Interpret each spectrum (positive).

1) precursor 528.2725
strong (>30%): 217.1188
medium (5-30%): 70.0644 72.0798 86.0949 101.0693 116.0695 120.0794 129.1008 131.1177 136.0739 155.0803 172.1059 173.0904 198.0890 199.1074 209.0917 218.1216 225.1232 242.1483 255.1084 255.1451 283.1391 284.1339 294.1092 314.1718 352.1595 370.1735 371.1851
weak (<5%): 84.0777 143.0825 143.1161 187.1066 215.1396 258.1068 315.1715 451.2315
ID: Fragments with one fitting formula: 131.1177 C6H15N2O+, 70.0644 C4H8N+. Often a marker: 70.0644 (proline immonium); isomers are possible. RT = 2.8 min

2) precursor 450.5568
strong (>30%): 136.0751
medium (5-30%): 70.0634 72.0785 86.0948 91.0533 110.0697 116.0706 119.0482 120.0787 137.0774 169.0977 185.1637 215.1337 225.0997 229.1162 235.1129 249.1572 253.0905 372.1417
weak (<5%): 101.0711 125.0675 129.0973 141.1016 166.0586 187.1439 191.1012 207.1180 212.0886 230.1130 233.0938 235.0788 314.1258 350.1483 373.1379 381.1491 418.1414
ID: Fragments with one fitting formula: 136.0751 C8H10NO+, 116.0706 C5H10NO2+, 91.0533 C7H7+. Often a marker: 136.0751 (tyrosine immonium); isomers are possible. RT = 2.9 min

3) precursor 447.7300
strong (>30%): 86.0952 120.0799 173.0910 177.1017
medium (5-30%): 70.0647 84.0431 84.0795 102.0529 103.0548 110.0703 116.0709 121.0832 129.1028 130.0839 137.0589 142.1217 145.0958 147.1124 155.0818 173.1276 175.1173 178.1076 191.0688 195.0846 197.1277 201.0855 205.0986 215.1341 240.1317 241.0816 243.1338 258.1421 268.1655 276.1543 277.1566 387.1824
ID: Fragments with one fitting formula: 173.0910 C7H13N2O3+, 147.1124 C6H15N2O2+, 120.0799 C8H10N+, 116.0709 C5H10NO2+, 110.0703 C5H8N3+, 70.0647 C4H8N+. Often a marker: 120.0799 (phenylalanine immonium); isomers are possible. RT = 2.9 min

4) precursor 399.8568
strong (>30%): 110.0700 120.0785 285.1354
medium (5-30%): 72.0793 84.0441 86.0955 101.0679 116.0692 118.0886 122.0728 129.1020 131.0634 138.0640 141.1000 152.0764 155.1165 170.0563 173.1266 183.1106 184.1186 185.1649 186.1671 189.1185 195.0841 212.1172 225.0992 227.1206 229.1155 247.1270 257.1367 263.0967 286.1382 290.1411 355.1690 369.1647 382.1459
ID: Fragments with one fitting formula: 129.1020 C6H13N2O+, 86.0955 C5H12N+, 84.0441 C4H6NO+. Often a marker: 86.0955 (leucine or isoleucine immonium), 84.0441 (glutamate or glutamine fragment); isomers are possible. RT = 2.9 min

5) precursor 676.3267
strong (>30%): 159.0903 [C10H11N2+] 414.1970 [C17H28N5O7+]
medium (5-30%): 86.0601 [C4H8NO+] 86.0933 116.0707 [C5H10NO2+] 120.0782 126.0554 [C6H8NO2+] 133.0590 147.0745 155.0799 [C5H9N5O+•] 156.0782 157.0946 160.0959 167.1185 169.0941 173.0924 [C7H13N2O3+] 173.1266 189.0851 200.1365 201.1223 [C9H17N2O3+] 203.1014 [C8H15N2O4+] 233.1636 [C14H21N2O+] 261.1256 282.1426 290.1348 309.1403 [C10H21N4O7+] 317.1418 357.1765 [C15H25N4O6+] 369.1892 [C19H29O7+] 386.2012 397.1674 [C12H25N6O9+] 415.2007 474.2289 [C18H32N7O8+]
weak (<5%): 136.0716 [C3H10N3O3+] 220.0917 [C7H14N3O5+] 676.3268
ID: Likely formula C31H45N7O10 ([M+H]+, ion C31H46N7O10+). Class: Polypeptides. Estimated probability 0.89. RT = 2.9 min

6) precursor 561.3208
strong (>30%): 143.1169 [C7H15N2O+] 171.1113 173.0894 254.1490 [C12H20N3O3+] 272.1591 [C12H22N3O4+] 325.1838 [C14H29O8+]
medium (5-30%): 70.0643 [C4H8N+] 86.0948 116.0671 120.0785 126.0540 [C6H8NO2+] 127.0862 [C6H11N2O+] 129.1002 136.0746 [C8H10NO+] 143.0796 145.0979 147.0761 [C5H11N2O3+] 155.0790 [C5H9N5O+•] 171.0790 185.1280 [C9H17N2O2+] 185.1629 187.1066 [C8H15N2O3+] 189.0847 197.1265 [C8H15N5O+•] 203.1009 215.1405 [C13H17N3+•] 219.1343 [C10H15N6+] 229.1173 [C10H17N2O4+] 255.1524 297.1929 300.1500 [C8H22N5O7+] 326.1894 341.2214 [C21H29N2O2+] 343.1954 428.2864 [C20H38N5O5+] 456.2746
ID: Tentative composition C24H45N6O9+. Estimated probability 0.69. RT = 3.0 min

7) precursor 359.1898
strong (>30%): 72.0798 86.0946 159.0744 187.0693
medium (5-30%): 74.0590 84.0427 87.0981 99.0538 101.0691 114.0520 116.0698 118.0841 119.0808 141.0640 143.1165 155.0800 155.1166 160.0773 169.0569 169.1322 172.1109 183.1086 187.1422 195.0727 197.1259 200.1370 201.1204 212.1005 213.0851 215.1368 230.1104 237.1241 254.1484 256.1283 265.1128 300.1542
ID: Fragments with one fitting formula: 172.1109 C12H14N+, 119.0808 C4H11N2O2+, 116.0698 C5H10NO2+. RT = 3.0 min

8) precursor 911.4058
strong (>30%): 518.1835 911.4035 [C38H59N10O16+ (precursor)]
medium (5-30%): 101.0686 120.0786 189.0851 198.0860 [C8H12N3O3+] 201.1210 216.0965 [C8H14N3O4+] 264.1151 270.1435 [C12H20N3O4+] 320.1208 [C11H14N9O3+] 328.1221 [C11H22NO10+] 346.1398 373.1706 403.1581 407.1512 433.2065 472.1828 492.2405 500.1776 502.2285 517.2018 519.1889 520.2413 535.2123 620.2964 630.2777 631.2654 648.2943 717.3171 718.3124 735.3225 875.3773 893.3884 894.3960 895.4020
ID: Tentative composition C38H59N10O16+. Estimated probability 0.69. RT = 3.1 min

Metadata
Organism or sample type: Acinonyx jubatus
Instrument: maXis
Run details: health: healthy; material: feces
Dataset: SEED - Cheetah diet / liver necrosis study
Keywords: cheetah, liver, diet, food, fecal
MassIVE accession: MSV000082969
